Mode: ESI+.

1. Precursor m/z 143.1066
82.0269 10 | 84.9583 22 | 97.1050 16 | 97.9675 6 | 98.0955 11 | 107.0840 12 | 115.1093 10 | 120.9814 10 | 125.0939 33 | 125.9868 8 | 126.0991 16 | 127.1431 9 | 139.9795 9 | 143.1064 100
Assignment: Tentative composition C8H15O2+. tR 103 s.

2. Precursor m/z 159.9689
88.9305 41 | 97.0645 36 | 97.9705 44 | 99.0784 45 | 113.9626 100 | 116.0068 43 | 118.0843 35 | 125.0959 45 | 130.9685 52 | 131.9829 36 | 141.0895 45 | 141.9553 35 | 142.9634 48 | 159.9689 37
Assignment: Precursor loses CH2O2 to 113.9626. Tentative composition C4H2NO4S+. This scan alone may not settle the call. Some main peaks are unassigned, so the spectrum may be mixed. tR 104 s.

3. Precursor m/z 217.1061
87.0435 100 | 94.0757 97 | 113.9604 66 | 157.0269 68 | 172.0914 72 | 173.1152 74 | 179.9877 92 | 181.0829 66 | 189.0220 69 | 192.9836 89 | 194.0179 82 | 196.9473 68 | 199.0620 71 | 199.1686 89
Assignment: Precursor loses CO2 to 173.1152. Fragments with one fitting formula: 87.0435 C4H7O2+. tR 105 s.

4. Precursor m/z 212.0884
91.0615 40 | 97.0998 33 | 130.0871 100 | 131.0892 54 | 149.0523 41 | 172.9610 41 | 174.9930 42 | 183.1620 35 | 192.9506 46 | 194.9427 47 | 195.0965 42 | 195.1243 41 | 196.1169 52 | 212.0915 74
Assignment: Fragments with one fitting formula: 130.0871 C6H12NO2+, 97.0998 C7H13+. tR 108 s.

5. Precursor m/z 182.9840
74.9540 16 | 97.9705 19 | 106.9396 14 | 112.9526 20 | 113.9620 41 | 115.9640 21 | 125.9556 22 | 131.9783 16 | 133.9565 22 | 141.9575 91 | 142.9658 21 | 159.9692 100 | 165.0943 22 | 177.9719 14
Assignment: Likely inorganic or metal-containing ion. This scan alone may not settle the call. tR 112 s.

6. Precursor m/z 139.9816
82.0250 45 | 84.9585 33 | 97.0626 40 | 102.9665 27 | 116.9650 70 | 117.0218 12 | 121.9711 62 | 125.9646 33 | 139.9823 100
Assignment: Likely inorganic or metal-containing ion. This scan alone may not settle the call. tR 113 s.

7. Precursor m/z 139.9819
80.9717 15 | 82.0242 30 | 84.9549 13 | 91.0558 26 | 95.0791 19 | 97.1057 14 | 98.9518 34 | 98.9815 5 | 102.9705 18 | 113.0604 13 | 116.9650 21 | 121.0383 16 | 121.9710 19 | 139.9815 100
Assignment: Likely inorganic or metal-containing ion. This scan alone may not settle the call. tR 115 s.

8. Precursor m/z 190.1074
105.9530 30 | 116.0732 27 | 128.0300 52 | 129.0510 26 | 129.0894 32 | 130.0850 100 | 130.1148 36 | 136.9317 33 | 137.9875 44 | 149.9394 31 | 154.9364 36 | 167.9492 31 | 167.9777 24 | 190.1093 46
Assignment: Precursor loses C2H4O2 to 130.0850. Tentative composition C8H16NO4+. Some main peaks are unassigned, so the spectrum may be mixed. tR 116 s.

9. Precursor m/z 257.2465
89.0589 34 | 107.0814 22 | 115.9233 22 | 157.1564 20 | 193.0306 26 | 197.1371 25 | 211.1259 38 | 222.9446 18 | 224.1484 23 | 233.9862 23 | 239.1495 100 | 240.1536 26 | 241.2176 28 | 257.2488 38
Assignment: Tentative composition C16H33O2+. This scan alone may not settle the call. Some main peaks are unassigned, so the spectrum may be mixed. tR 118 s.

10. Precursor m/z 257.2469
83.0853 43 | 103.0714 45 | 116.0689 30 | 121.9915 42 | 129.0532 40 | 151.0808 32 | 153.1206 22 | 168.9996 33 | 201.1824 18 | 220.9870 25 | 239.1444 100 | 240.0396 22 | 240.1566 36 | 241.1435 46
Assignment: Precursor loses C4H8 to 201.1824. Fragments with one fitting formula: 83.0853 C6H11+. tR 120 s.

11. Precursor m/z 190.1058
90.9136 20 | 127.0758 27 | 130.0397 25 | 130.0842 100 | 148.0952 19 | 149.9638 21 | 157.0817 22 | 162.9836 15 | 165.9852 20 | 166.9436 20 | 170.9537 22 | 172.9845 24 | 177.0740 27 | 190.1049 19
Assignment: Precursor loses C2H2O to 148.0952, C2H4O2 to 130.0842. Tentative composition C8H16NO4+. This scan alone may not settle the call. Some main peaks are unassigned, so the spectrum may be mixed. tR 121 s.

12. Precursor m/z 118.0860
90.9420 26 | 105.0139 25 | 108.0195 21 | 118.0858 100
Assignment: Tentative composition C5H12NO2+. This scan alone may not settle the call. tR 122 s.

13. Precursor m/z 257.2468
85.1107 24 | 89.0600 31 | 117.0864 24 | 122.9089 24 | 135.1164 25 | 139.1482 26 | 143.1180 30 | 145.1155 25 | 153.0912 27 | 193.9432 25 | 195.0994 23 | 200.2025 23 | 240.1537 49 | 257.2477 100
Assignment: Tentative composition C16H33O2+. This scan alone may not settle the call. Some main peaks are unassigned, so the spectrum may be mixed. tR 123 s.

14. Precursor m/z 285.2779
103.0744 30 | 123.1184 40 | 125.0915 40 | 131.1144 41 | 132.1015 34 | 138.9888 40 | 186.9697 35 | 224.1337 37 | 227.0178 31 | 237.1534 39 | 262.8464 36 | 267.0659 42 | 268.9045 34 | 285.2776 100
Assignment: Tentative composition C18H37O2+. This scan alone may not settle the call. Some main peaks are unassigned, so the spectrum may be mixed. tR 124 s.

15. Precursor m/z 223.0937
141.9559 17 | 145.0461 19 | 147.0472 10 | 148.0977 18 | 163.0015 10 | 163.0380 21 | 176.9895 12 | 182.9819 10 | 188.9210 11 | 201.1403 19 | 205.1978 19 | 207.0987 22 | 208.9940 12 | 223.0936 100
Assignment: Precursor loses C6H6 to 145.0461. Tentative composition C10H16NaO4+. This ion alone may not settle the call. tR 127 s.

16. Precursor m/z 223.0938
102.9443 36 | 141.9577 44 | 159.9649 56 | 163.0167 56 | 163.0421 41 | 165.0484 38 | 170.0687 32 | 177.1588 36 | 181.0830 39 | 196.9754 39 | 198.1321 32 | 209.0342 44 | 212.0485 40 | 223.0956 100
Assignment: Precursor loses C2H2O to 181.0830. Tentative composition C10H16NaO4+. This ion alone may not settle the call. Some main peaks are unassigned, so the spectrum may be mixed. tR 128 s.

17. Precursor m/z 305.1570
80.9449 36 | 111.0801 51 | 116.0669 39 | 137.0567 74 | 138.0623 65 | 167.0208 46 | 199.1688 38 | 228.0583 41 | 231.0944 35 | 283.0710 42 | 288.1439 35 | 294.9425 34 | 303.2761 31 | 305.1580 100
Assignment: Tentative composition C12H26NaO7+. This ion alone may not settle the call. Some main peaks are unassigned, so the spectrum may be mixed. tR 129 s.

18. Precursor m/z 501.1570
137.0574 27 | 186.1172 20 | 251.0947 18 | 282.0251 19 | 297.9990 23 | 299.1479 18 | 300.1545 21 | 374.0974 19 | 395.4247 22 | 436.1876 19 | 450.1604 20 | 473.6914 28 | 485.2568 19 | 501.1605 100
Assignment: Tentative composition C20H30NaO13+. This ion alone may not settle the call. Some main peaks are unassigned, so the spectrum may be mixed. tR 130 s.

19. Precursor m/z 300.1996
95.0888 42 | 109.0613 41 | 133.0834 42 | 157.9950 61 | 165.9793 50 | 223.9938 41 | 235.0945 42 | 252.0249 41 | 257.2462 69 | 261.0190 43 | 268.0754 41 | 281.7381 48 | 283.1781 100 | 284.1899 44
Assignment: Tentative composition C12H30NO7+. This scan alone may not settle the call. Some main peaks are unassigned, so the spectrum may be mixed. tR 130 s.

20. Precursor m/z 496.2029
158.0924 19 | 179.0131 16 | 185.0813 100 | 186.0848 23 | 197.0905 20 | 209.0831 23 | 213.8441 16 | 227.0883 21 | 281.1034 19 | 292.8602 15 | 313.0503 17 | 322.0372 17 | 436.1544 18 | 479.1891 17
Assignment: The ion is C20H34NO13+. This scan alone may not settle the call. tR 133 s.

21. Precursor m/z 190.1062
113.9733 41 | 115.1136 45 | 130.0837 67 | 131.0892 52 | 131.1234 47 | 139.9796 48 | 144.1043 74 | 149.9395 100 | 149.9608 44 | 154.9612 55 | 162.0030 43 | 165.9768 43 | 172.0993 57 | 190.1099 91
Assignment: Precursor loses C2H4O2 to 130.0837. tR 133 s.

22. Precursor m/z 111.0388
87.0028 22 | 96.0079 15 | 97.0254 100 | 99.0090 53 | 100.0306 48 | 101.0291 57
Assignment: No annotation. tR 134 s.

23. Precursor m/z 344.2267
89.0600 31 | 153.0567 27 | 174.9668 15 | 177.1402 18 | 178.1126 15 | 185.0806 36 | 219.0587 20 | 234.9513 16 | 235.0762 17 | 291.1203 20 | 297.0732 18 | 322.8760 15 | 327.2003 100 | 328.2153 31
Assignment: Precursor loses NH3 to 327.2003. The ion is C14H34NO8+. This scan alone may not settle the call. Some main peaks are unassigned, so the spectrum may be mixed. tR 135 s.

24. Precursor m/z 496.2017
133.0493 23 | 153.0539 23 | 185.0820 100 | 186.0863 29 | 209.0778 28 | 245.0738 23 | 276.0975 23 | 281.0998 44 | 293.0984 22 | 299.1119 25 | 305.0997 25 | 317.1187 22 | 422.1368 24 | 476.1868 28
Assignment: Fragments: 299.1119 C14H19O7+, 185.0820 C9H13O4+, 153.0539 C8H9O3+. Tentative composition C20H34NO13+. tR 136 s.

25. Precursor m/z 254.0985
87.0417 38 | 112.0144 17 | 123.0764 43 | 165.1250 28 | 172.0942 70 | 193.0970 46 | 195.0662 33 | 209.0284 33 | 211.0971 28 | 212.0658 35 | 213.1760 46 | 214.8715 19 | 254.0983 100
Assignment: Tentative composition C10H17NNaO5+. This ion alone may not settle the call. tR 136 s.

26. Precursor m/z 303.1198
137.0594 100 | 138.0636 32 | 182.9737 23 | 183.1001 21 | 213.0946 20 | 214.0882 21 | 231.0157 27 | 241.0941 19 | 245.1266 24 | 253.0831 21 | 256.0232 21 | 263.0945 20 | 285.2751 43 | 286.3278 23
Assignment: Tentative composition C17H19O5+. This scan alone may not settle the call. Some main peaks are unassigned, so the spectrum may be mixed. tR 137 s.

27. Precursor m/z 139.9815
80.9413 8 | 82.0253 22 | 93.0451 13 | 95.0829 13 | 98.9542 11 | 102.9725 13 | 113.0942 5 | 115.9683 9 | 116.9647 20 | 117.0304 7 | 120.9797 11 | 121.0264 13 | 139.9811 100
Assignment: Likely inorganic or metal-containing ion. This scan alone may not settle the call. tR 137 s.

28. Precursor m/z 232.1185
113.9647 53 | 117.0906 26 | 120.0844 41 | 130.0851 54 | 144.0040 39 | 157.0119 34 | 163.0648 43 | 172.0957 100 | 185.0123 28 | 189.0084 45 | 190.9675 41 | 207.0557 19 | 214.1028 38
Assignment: Precursor loses C2H4O2 to 172.0957. Peaks explained: 172.0957 C8H14NO3+, 130.0851 C6H12NO2+. Tentative composition C10H18NO5+. Some main peaks are unassigned, so the spectrum may be mixed. tR 138 s.

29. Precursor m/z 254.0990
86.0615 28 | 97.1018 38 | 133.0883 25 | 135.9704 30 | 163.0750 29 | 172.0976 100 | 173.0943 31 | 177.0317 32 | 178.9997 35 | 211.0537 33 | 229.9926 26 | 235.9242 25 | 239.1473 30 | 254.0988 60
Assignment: Tentative composition C10H17NNaO5+. This ion alone may not settle the call. tR 138 s.

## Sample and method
Organism: Homo sapiens
Mass spectrometer: maXis
Time: week 0
Material: skin swab, Foot
Clinical group: healthy
Treatment: personal products before study
Method: C18 positive ESI, maXis Q-TOF
Dataset: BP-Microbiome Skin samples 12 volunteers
